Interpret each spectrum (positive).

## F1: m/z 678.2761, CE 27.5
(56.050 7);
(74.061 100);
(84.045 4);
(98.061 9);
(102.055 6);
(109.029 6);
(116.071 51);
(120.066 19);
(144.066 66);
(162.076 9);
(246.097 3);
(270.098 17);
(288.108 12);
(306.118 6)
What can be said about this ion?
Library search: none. Formula: undetermined. Small ions: 162.076 C6H12NO4+, 144.066 C6H10NO3+, 120.066 C4H10NO3+, 116.071 C5H10NO2+, 109.029 C6H5O2+, 102.055 C4H8NO2+, 98.061 C5H8NO+.

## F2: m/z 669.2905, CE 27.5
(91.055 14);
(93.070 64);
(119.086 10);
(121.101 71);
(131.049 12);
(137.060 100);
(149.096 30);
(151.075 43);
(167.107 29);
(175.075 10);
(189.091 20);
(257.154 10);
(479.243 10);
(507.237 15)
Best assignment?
Tentative composition C36H45O12+.
Peaks:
- 507.237 C30H35O7+
- 479.243 C29H35O6+
- 257.154 C17H21O2+
- 189.091 C12H13O2+
- 175.075 C11H11O2+
- 167.107 C10H15O2+
- 151.075 C9H11O2+
- 149.096 C10H13O+
- 137.060 C8H9O2+
- 131.049 C9H7O+
- 121.101 C9H13+
- 119.086 C9H11+
- 93.070 C7H9+
- 91.055 C7H7+

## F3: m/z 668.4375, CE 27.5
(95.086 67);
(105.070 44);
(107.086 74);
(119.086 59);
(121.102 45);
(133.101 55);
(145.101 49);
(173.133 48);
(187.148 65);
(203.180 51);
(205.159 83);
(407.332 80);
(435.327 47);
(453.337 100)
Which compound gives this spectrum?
Composition C36H62NO10+; not identified further.
Peaks:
- 205.159 C14H21O+
- 203.180 C15H23+
- 187.148 C14H19+
- 173.133 C13H17+
- 145.101 C11H13+
- 133.101 C10H13+
- 121.102 C9H13+
- 119.086 C9H11+
- 107.086 C8H11+
- 105.070 C8H9+
- 95.086 C7H11+

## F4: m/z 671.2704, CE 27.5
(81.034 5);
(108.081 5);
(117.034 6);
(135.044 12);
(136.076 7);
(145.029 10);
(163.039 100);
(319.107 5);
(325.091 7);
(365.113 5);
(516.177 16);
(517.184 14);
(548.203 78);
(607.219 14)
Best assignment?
Tentative composition C35H43O13+.
Peaks:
- 607.219 C33H35O11+
- 163.039 C9H7O3+
- 145.029 C9H5O2+
- 135.044 C8H7O2+
- 117.034 C8H5O+
- 81.034 C5H5O+

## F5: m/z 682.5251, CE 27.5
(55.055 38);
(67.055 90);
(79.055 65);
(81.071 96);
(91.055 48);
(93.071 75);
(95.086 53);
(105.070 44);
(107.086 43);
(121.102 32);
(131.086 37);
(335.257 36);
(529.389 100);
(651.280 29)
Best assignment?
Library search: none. Formula: undetermined. Small ions: 131.086 C10H11+, 121.102 C9H13+, 107.086 C8H11+, 105.070 C8H9+, 95.086 C7H11+, 93.071 C7H9+, 91.055 C7H7+. Commonly read as 91.055 (benzyl or tropylium), though other structures fit.

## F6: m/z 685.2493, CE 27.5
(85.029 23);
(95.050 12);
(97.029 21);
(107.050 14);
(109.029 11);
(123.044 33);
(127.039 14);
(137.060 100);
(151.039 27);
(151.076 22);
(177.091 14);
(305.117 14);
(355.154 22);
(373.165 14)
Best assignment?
Tentative composition C35H41O14+.
Peaks:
- 373.165 C21H25O6+
- 355.154 C21H23O5+
- 305.117 C20H17O3+
- 177.091 C11H13O2+
- 151.076 C9H11O2+
- 151.039 C8H7O3+
- 137.060 C8H9O2+
- 127.039 C6H7O3+
- 123.044 C7H7O2+
- 109.029 C6H5O2+
- 107.050 C7H7O+
- 97.029 C5H5O2+
- 95.050 C6H7O+
- 85.029 C4H5O2+

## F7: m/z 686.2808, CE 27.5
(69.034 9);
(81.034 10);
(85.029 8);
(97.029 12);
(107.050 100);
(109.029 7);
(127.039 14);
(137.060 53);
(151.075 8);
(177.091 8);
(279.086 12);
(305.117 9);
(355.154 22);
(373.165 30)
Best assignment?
Tentative composition C35H44NO13+.
Peaks:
- 373.165 C21H25O6+
- 355.154 C21H23O5+
- 305.117 C20H17O3+
- 279.086 C14H15O6+
- 177.091 C11H13O2+
- 151.075 C9H11O2+
- 137.060 C8H9O2+
- 127.039 C6H7O3+
- 109.029 C6H5O2+
- 107.050 C7H7O+
- 97.029 C5H5O2+
- 85.029 C4H5O2+
- 81.034 C5H5O+
- 69.034 C4H5O+

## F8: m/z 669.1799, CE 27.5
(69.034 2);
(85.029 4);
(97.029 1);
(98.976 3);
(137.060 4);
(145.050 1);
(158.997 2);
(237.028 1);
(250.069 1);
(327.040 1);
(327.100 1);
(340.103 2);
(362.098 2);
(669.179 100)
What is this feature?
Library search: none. Formula: undetermined. Small ions: 97.029 C5H5O2+, 85.029 C4H5O2+.

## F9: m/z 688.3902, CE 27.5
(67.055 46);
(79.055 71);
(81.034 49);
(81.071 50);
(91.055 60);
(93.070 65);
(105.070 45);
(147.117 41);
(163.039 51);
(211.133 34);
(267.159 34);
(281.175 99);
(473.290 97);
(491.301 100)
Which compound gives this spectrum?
C34H58NO13+; most likely C34H54O13 as [M+NH4]+. No structure assigned.
Peaks:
- 491.301 C28H43O7+
- 281.175 C16H25O4+
- 267.159 C15H23O4+
- 211.133 C12H19O3+
- 163.039 C9H7O3+
- 147.117 C11H15+
- 105.070 C8H9+
- 93.070 C7H9+
- 91.055 C7H7+
- 81.071 C6H9+
- 81.034 C5H5O+
- 79.055 C6H7+
- 67.055 C5H7+

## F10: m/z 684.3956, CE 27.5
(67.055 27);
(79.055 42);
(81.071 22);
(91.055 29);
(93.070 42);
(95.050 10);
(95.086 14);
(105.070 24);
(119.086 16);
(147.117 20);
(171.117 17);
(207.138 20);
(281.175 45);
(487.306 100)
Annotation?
C35H58NO12+; most likely C35H54O12 as [M+NH4]+. No structure assigned.
Peaks:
- 487.306 C29H43O6+
- 281.175 C16H25O4+
- 207.138 C13H19O2+
- 171.117 C13H15+
- 147.117 C11H15+
- 119.086 C9H11+
- 105.070 C8H9+
- 95.086 C7H11+
- 95.050 C6H7O+
- 93.070 C7H9+
- 91.055 C7H7+
- 81.071 C6H9+
- 79.055 C6H7+
- 67.055 C5H7+

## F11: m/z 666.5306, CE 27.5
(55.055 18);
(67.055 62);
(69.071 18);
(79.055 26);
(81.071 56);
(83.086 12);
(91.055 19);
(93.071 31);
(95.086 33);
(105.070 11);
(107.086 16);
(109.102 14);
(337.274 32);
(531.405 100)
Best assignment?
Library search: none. Formula: undetermined. Small ions: 109.102 C8H13+, 107.086 C8H11+, 105.070 C8H9+, 95.086 C7H11+, 93.071 C7H9+, 91.055 C7H7+. Commonly read as 91.055 (benzyl or tropylium), though other structures fit.

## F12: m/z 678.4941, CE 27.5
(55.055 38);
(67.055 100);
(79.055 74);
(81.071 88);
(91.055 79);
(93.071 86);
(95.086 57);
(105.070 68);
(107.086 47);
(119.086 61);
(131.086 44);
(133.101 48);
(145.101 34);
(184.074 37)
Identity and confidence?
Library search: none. Formula: undetermined. Small ions: 145.101 C11H13+, 133.101 C10H13+, 131.086 C10H11+, 119.086 C9H11+, 107.086 C8H11+, 105.070 C8H9+, 95.086 C7H11+, 93.071 C7H9+, 91.055 C7H7+, 81.071 C6H9+. Commonly read as 91.055 (benzyl or tropylium), though other structures fit.

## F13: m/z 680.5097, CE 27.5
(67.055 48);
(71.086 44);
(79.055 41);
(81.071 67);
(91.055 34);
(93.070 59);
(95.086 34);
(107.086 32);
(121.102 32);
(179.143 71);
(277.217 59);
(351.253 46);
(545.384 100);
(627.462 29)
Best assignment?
Tentative composition C39H70NO8+.
Peaks:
- 627.462 C39H63O6+
- 351.253 C21H35O4+
- 277.217 C18H29O2+
- 179.143 C12H19O+
- 121.102 C9H13+
- 107.086 C8H11+
- 95.086 C7H11+
- 93.070 C7H9+
- 91.055 C7H7+
- 81.071 C6H9+
- 79.055 C6H7+
- 71.086 C5H11+
- 67.055 C5H7+

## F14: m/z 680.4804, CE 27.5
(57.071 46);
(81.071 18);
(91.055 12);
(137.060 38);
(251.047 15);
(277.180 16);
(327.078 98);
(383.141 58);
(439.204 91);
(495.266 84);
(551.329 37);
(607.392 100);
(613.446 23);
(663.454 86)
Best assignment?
Tentative composition C42H67NO4P+. Class: Organic phosphoric acids and derivatives.
Ranked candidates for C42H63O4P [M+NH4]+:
- Tris(2,4-di-tert-butylphenyl)phosphate, CC(C)(C)c1ccc(OP(=O)(Oc2ccc(C(C)(C)C)cc2C(C)(C)C)Oc2ccc(C(C)(C)C)cc2C(C)(C)C)c(C(C)(C)C)c1: 0.19
- tris[4-(2,4,4-trimethylpentan-2-yl)phenyl] phosphate, CC(C)(C)CC(C)(C)c1ccc(OP(=O)(Oc2ccc(C(C)(C)CC(C)(C)C)cc2)Oc2ccc(C(C)(C)CC(C)(C)C)cc2)cc1: 0.04
- tris(3,5-ditert-butylphenyl) phosphate, CC(C)(C)c1cc(OP(=O)(Oc2cc(C(C)(C)C)cc(C(C)(C)C)c2)Oc2cc(C(C)(C)C)cc(C(C)(C)C)c2)cc(C(C)(C)C)c1: 0.03
- none of these: 0.74
Peaks:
- 663.454 C42H64O4P+
- 607.392 C38H56O4P+
- 551.329 C34H48O4P+
- 495.266 C30H40O4P+
- 439.204 C26H32O4P+
- 383.141 C22H24O4P+
- 327.078 C18H16O4P+
- 251.047 C12H12O4P+
- 91.055 C7H7+
- 81.071 C6H9+
- 57.071 C4H9+

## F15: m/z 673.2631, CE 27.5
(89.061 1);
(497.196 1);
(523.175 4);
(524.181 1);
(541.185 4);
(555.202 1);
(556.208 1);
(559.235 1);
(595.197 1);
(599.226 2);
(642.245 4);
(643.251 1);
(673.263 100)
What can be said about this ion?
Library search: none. Formula candidates: C36H42NaO11+ (score 0.21, explains 94%).

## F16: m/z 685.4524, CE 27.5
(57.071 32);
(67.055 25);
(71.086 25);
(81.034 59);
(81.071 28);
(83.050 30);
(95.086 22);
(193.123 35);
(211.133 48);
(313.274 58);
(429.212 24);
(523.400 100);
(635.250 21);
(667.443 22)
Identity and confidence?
Tentative composition C37H65O11+.
Peaks:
- 667.443 C37H63O10+
- 523.400 C31H55O6+
- 429.212 C21H33O9+
- 313.274 C19H37O3+
- 211.133 C12H19O3+
- 193.123 C12H17O2+
- 95.086 C7H11+
- 83.050 C5H7O+
- 81.071 C6H9+
- 81.034 C5H5O+
- 71.086 C5H11+
- 67.055 C5H7+
- 57.071 C4H9+

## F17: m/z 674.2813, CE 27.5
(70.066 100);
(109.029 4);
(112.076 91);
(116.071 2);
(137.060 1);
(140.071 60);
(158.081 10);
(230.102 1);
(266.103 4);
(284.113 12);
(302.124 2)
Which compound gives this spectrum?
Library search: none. Formula: undetermined. Small ions: 158.081 C7H12NO3+, 140.071 C7H10NO2+, 112.076 C6H10NO+.

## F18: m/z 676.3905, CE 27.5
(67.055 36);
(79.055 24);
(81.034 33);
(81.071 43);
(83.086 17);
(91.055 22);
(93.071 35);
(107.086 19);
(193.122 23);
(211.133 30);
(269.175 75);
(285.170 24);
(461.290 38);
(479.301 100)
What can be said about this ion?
C33H58NO13+; most likely C33H54O13 as [M+NH4]+. No structure assigned.
Peaks:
- 479.301 C27H43O7+
- 285.170 C15H25O5+
- 269.175 C15H25O4+
- 211.133 C12H19O3+
- 193.122 C12H17O2+
- 107.086 C8H11+
- 93.071 C7H9+
- 91.055 C7H7+
- 83.086 C6H11+
- 81.071 C6H9+
- 81.034 C5H5O+
- 79.055 C6H7+
- 67.055 C5H7+

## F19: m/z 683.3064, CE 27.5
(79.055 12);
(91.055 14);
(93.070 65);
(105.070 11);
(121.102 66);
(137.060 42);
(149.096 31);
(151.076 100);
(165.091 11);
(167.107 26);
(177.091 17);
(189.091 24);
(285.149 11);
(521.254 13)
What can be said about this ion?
Tentative composition C37H47O12+.
Peaks:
- 521.254 C31H37O7+
- 285.149 C18H21O3+
- 189.091 C12H13O2+
- 177.091 C11H13O2+
- 167.107 C10H15O2+
- 165.091 C10H13O2+
- 151.076 C9H11O2+
- 149.096 C10H13O+
- 137.060 C8H9O2+
- 121.102 C9H13+
- 105.070 C8H9+
- 93.070 C7H9+
- 91.055 C7H7+
- 79.055 C6H7+

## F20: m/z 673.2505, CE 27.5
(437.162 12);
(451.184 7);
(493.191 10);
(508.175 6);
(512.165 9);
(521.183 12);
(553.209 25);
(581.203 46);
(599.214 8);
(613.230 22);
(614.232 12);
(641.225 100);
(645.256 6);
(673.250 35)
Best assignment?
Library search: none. Formula: undetermined. Losses from the precursor: CH4O to 641.225, C2H4O2 to 613.230.

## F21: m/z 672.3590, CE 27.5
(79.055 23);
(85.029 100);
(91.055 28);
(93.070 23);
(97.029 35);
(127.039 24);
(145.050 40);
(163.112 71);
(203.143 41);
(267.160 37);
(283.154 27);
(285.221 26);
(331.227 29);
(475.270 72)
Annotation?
Tentative composition C33H54NO13+.
Peaks:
- 475.270 C27H39O7+
- 331.227 C21H31O3+
- 285.221 C20H29O+
- 283.154 C15H23O5+
- 267.160 C15H23O4+
- 203.143 C14H19O+
- 163.112 C11H15O+
- 145.050 C6H9O4+
- 127.039 C6H7O3+
- 97.029 C5H5O2+
- 93.070 C7H9+
- 91.055 C7H7+
- 85.029 C4H5O2+
- 79.055 C6H7+

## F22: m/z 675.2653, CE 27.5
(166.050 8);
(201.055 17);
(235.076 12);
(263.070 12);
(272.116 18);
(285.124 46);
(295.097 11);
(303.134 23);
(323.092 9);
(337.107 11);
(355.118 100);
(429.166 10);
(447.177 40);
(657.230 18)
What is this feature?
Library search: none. Formula: undetermined.

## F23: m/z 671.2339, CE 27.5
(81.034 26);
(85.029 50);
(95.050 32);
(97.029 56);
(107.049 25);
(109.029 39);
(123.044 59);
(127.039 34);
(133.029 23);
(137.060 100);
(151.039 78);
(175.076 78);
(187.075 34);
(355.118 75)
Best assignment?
Tentative composition C34H39O14+.
Peaks:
- 355.118 C20H19O6+
- 187.075 C12H11O2+
- 175.076 C11H11O2+
- 151.039 C8H7O3+
- 137.060 C8H9O2+
- 133.029 C8H5O2+
- 127.039 C6H7O3+
- 123.044 C7H7O2+
- 109.029 C6H5O2+
- 107.049 C7H7O+
- 97.029 C5H5O2+
- 95.050 C6H7O+
- 85.029 C4H5O2+
- 81.034 C5H5O+

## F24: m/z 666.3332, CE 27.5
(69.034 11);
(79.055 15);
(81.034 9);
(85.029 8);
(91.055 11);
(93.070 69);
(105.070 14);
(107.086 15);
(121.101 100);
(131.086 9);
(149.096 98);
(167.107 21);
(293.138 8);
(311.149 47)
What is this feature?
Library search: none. Formula candidates: C30H52NO15+ (score 0.85, explains 90%). Top candidate: [M+NH4]+ of C30H48O15. Under C30H52NO15+: peaks explained: 311.149 C16H23O6+, 293.138 C16H21O5+, 167.107 C10H15O2+, 149.096 C10H13O+, 131.086 C10H11+, 121.101 C9H13+, 107.086 C8H11+, 105.070 C8H9+, 93.070 C7H9+, 91.055 C7H7+, 85.029 C4H5O2+, 81.034 C5H5O+, 79.055 C6H7+, 69.034 C4H5O+.

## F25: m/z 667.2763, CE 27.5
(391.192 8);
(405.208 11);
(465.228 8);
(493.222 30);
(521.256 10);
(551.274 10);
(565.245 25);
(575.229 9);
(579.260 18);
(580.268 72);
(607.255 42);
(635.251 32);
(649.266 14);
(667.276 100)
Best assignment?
C37H39N4O8+; most likely C37H38N4O8 as [M+H]+. No structure assigned. Class: Tetrapyrroles and derivatives.
Peaks:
- 667.276 C37H39N4O8+ (precursor)
- 649.266 C37H37N4O7+
- 635.251 C36H35N4O7+
- 607.255 C35H35N4O6+
- 579.260 C34H35N4O5+
- 575.229 C34H31N4O5+
- 565.245 C33H33N4O5+
- 493.222 C29H33O7+
- 465.228 C28H33O6+

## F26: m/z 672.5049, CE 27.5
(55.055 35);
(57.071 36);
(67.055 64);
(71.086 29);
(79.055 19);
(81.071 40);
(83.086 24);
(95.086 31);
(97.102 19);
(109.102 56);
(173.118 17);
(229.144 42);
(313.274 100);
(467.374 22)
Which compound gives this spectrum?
Tentative composition C37H70NO9+.
Peaks:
- 467.374 C28H51O5+
- 313.274 C19H37O3+
- 229.144 C12H21O4+
- 173.118 C9H17O3+
- 109.102 C8H13+
- 97.102 C7H13+
- 95.086 C7H11+
- 83.086 C6H11+
- 81.071 C6H9+
- 79.055 C6H7+
- 71.086 C5H11+
- 67.055 C5H7+
- 57.071 C4H9+
- 55.055 C4H7+

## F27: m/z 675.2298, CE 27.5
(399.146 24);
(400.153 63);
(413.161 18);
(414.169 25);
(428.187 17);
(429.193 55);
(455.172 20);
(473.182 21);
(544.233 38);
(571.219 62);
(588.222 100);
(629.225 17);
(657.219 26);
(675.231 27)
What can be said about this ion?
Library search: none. Formula candidates: C33H39O15+ (score 0.83, explains 96%); C34H35N4O11+ (score 0.09, explains 100%). Top candidate: [M+H]+ of C33H38O15. Under C33H39O15+: fragments: 657.219 C33H37O14+, 629.225 C32H37O13+, 571.219 C30H35O11+, 473.182 C25H29O9+, 455.172 C25H27O8+, 429.193 C24H29O7+, 413.161 C23H25O7+, 399.146 C22H23O7+. Losses from the precursor: CH2O2 to 629.225.

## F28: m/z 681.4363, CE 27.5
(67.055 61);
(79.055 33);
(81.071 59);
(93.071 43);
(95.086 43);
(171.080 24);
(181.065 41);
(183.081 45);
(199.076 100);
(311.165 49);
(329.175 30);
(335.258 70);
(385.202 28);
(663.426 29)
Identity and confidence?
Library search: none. Formula: undetermined. Losses from the precursor: H2O to 663.426. Small ions: 95.086 C7H11+, 93.071 C7H9+.

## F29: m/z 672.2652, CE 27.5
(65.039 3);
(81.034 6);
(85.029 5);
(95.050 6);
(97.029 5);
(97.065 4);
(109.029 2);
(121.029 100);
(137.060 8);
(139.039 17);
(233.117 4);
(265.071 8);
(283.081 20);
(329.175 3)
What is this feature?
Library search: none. Formula candidates: C34H42NO13+ (score 0.52, explains 83%). Under C34H42NO13+: main product ions: 283.081 C13H15O7+, 265.071 C13H13O6+, 233.117 C14H17O3+, 139.039 C7H7O3+, 137.060 C8H9O2+, 121.029 C7H5O2+, 97.065 C6H9O+, 97.029 C5H5O2+, 95.050 C6H7O+, 85.029 C4H5O2+, 81.034 C5H5O+.

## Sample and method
Organism listed for the study: Forsythia viridissima
Instrument: Q Exactive
Title: Reference metabolome of Forsythia viridissima, several tissues, redundant spectra removed
